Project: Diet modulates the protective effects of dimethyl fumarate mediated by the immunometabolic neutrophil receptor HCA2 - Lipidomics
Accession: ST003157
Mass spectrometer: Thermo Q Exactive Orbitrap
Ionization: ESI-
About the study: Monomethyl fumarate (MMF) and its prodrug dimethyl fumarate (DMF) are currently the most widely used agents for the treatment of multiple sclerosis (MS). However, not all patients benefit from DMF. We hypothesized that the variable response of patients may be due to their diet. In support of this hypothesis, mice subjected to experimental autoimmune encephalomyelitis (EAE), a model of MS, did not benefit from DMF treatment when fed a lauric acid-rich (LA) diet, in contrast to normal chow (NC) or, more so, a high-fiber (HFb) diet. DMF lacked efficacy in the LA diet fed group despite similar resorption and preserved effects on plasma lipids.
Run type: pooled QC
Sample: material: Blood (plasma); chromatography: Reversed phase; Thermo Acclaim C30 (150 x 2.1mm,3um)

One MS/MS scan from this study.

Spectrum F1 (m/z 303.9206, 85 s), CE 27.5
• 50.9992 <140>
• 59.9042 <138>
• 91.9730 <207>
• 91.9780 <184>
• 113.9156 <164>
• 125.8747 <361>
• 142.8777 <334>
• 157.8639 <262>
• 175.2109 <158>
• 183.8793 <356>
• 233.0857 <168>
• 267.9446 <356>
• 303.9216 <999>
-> Likely inorganic or metal-containing ion.
